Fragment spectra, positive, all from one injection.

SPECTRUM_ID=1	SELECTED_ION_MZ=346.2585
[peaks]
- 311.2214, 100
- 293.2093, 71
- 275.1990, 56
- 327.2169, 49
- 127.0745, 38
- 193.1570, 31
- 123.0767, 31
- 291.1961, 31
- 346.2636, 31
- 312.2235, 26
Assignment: Tentative composition C18H36NO5+. Much of the strong signal is not assigned to this ion. It comes off at 4.2 min.

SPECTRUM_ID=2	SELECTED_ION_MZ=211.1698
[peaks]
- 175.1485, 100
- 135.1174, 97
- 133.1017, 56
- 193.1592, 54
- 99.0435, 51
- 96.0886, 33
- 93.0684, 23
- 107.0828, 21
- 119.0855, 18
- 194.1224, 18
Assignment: Composition C13H23O2+; not identified further. It comes off at 4.3 min.

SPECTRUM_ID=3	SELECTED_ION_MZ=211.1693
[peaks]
- 135.1163, 100 <C10H15+ (loss of C3H8O2)>
- 175.1479, 79 <C13H19+ (loss of 2 H2O)>
- 211.1690, 49 <C13H23O2+ precursor>
- 141.0911, 41 <C8H13O2+ (loss of C5H10)>
- 99.0429, 39 <C5H7O2+>
- 133.1019, 35 <C10H13+ (loss of C3H10O2)>
- 193.1586, 34 <C13H21O+ (loss of H2O)>
- 119.0844, 19
- 93.0689, 14 <C7H9+>
- 136.1228, 14
Assignment: Composition C13H23O2+; not identified further. This scan alone may not settle the call. Estimated probability 0.98. It comes off at 4.3 min.

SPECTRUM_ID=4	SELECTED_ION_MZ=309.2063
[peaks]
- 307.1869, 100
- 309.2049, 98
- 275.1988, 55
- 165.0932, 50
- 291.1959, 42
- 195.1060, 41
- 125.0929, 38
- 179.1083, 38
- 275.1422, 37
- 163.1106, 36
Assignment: Tentative composition C18H29O4+. Much of the strong signal is not assigned to this ion. It comes off at 4.4 min.

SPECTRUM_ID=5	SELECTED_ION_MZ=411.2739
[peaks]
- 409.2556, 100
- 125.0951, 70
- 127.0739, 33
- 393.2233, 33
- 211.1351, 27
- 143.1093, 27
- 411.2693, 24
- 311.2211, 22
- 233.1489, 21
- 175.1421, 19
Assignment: Composition C23H39O6+; not identified further. It comes off at 4.4 min.

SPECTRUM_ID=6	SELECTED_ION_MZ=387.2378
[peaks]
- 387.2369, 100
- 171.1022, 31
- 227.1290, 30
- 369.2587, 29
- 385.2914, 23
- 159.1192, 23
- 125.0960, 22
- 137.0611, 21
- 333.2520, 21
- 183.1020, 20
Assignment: Tentative composition C20H35O7+. It comes off at 4.5 min.

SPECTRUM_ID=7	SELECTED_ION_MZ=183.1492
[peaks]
- 156.1378, 100 <C9H18NO+ (loss of HCN)>
- 183.1488, 44 <C10H19N2O+ precursor>
- 157.1420, 11
- 95.0487, 10 <C6H7O+ (loss of C4H12N2)>
- 127.0743, 9
- 124.0813, 8
- 125.0943, 8
- 160.0761, 8
- 125.0592, 8
- 137.0929, 7
Assignment: Ion C10H19N2O+, likely [M+H]+ of C10H18N2O; structure open. Estimated probability 0.79. It comes off at 4.5 min.

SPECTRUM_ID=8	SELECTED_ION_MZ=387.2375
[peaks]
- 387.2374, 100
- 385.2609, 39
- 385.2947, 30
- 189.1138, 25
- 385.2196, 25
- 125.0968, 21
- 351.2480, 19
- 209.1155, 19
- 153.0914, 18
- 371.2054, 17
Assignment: Tentative composition C20H35O7+. It comes off at 4.6 min.

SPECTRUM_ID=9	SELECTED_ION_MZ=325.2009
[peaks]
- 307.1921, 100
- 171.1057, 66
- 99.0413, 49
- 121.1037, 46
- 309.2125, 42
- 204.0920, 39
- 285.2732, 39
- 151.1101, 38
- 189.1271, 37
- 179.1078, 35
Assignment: Tentative composition C18H29O5+. Much of the strong signal is not assigned to this ion. It comes off at 4.6 min.

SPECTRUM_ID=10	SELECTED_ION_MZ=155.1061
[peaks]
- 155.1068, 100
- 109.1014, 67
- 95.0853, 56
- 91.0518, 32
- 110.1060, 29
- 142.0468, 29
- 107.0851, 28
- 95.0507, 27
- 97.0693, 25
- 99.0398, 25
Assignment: Ion C9H15O2+, likely [M+H]+ of C9H14O2; structure open. It comes off at 4.6 min.

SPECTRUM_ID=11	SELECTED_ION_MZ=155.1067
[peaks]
- 109.1004, 100 <C8H13+ (loss of CH2O2)>
- 155.1069, 77 <C9H15O2+ precursor>
- 137.0962, 64 <C9H13O+ (loss of H2O)>
- 110.1052, 20
- 95.0857, 10 <C7H11+ (loss of C2H4O2)>
- 109.0675, 8
- 113.0606, 7 <C6H9O2+ (loss of C3H6)>
- 93.0727, 7
- 95.0476, 6
- 99.0458, 6
Assignment: Composition C9H15O2+; not identified further. This scan alone may not settle the call. Estimated probability 0.98. It comes off at 4.7 min.

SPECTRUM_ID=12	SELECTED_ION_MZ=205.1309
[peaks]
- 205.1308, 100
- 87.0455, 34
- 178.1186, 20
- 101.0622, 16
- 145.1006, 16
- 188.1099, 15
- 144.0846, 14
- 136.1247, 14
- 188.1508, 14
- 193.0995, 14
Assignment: Tentative composition C10H18N2NaO+. This spectrum alone may not be enough to confirm it. Much of the strong signal is not assigned to this ion. It comes off at 4.7 min.

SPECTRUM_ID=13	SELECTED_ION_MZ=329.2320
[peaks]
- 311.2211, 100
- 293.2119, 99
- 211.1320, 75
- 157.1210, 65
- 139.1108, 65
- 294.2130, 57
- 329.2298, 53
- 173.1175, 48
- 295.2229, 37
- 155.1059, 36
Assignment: Tentative composition C18H33O5+. This scan alone may not settle the call. It comes off at 4.8 min.

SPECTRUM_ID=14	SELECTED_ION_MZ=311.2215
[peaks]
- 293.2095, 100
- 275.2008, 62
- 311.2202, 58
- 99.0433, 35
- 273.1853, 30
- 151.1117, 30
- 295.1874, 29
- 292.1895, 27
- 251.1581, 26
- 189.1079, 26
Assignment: Ion C18H31O4+, likely [M+H]+ of C18H30O4; structure open. Much of the strong signal is not assigned to this ion. It comes off at 4.8 min.

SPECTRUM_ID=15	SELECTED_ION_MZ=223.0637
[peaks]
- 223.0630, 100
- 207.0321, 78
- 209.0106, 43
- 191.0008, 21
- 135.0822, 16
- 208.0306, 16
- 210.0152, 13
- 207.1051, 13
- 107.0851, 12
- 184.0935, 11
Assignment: By mass alone: 107.0851 C8H11+. No formula scored well. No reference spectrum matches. It comes off at 4.8 min.

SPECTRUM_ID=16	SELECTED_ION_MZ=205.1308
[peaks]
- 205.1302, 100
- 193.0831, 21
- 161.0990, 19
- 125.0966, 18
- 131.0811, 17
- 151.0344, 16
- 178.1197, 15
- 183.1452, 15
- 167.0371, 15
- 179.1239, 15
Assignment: Tentative composition C10H18N2NaO+. Another ion of the same compound would help confirm this. Much of the strong signal is not assigned to this ion. It comes off at 4.8 min.

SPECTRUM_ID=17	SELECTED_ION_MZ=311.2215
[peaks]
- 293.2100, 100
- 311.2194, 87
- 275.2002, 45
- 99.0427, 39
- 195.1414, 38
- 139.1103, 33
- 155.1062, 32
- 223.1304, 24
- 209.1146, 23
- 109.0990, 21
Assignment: Composition C18H31O4+; not identified further. This scan alone may not settle the call. It comes off at 4.8 min.

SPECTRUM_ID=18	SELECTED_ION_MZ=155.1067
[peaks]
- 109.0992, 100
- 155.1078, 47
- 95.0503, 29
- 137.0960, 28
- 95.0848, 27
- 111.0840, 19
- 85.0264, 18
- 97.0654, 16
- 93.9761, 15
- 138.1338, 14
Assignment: Composition C9H15O2+; not identified further. This scan alone may not settle the call. It comes off at 4.8 min.

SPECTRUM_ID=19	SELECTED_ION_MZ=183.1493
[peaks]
- 156.1380, 100 <C9H18NO+ (loss of HCN)>
- 183.1492, 78 <C10H19N2O+ precursor>
- 143.1051, 15
- 155.0695, 10
- 167.1064, 9
- 99.0458, 9
- 157.1418, 8
- 165.0912, 8
- 85.1052, 8
- 142.0444, 7
Assignment: Tentative composition C10H19N2O+. Estimated probability 0.59. It comes off at 4.8 min.

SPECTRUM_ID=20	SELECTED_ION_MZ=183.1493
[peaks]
- 156.1384, 100 <C9H18NO+ (loss of HCN)>
- 183.1490, 61 <C10H19N2O+ precursor>
- 157.1410, 15
- 141.9617, 12
- 113.0941, 10
- 180.0822, 10
- 99.0469, 9
- 165.0916, 9
- 167.0809, 8
- 170.2073, 8
Assignment: Ion C10H19N2O+, likely [M+H]+ of C10H18N2O; structure open. Estimated probability 0.78. It comes off at 4.9 min.

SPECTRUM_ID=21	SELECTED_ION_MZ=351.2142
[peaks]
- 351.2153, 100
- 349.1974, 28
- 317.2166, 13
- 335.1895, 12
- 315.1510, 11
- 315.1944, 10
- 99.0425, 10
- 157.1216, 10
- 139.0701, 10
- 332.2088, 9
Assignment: Tentative composition C18H32NaO5+. Another ion of the same compound would help confirm this. It comes off at 4.9 min.

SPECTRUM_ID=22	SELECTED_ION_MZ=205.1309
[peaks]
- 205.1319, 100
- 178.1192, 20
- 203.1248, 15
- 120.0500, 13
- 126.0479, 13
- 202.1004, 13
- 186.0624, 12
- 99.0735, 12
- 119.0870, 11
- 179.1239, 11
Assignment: Tentative composition C10H18N2NaO+. Another ion of the same compound would help confirm this. It comes off at 5.0 min.

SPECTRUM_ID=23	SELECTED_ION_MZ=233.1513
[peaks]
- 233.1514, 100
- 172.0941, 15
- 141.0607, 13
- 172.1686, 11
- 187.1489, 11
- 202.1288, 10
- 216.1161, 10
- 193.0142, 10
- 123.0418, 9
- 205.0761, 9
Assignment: No formula scored well. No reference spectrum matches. It comes off at 5.1 min.

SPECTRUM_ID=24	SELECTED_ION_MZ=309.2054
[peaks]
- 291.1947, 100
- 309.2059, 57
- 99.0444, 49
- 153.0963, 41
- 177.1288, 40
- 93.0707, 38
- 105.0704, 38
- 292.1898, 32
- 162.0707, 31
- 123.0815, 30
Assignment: Tentative composition C18H29O4+. Much of the strong signal is not assigned to this ion. It comes off at 5.1 min.

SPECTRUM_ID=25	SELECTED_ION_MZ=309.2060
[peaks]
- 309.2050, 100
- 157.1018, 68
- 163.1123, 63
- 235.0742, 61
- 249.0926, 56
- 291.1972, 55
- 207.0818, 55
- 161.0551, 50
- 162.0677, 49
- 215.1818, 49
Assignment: Composition C18H29O4+; not identified further. Much of the strong signal is not assigned to this ion. It comes off at 5.1 min.

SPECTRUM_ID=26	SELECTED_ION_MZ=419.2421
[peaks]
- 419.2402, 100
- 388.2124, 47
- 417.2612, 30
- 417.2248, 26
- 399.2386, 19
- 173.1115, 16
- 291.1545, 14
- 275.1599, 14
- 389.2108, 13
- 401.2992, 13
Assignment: No formula scored well. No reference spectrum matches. It comes off at 5.2 min.

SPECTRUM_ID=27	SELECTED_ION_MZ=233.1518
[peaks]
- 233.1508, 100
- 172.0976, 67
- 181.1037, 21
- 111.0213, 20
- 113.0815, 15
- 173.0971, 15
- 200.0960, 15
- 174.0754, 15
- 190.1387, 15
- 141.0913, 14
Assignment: By mass alone: 113.0815 C4H9N4+. No formula scored well. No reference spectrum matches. It comes off at 5.2 min.

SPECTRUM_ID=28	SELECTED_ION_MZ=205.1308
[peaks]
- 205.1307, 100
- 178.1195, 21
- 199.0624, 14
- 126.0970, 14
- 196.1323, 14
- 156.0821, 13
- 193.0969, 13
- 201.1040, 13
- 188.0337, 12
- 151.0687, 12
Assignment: Tentative composition C10H18N2NaO+. Another ion of the same compound would help confirm this. Much of the strong signal is not assigned to this ion. It comes off at 5.2 min.

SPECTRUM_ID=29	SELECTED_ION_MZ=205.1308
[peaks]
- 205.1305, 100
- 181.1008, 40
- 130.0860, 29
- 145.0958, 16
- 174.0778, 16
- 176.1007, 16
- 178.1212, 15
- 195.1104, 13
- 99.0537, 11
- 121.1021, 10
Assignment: Tentative composition C10H18N2NaO+. This spectrum alone may not be enough to confirm it. It comes off at 5.3 min.

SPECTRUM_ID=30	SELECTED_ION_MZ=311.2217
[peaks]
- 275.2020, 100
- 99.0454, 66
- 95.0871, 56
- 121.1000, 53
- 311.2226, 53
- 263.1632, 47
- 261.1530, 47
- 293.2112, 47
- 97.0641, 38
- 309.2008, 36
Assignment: Tentative composition C18H31O4+. This scan alone may not settle the call. It comes off at 5.3 min.

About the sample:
Organism or sample type: Homo sapiens
Mass spectrometer: maXis
Sample: material: house wall surface swab
Project: Amazon urbanization skin and environmental samples
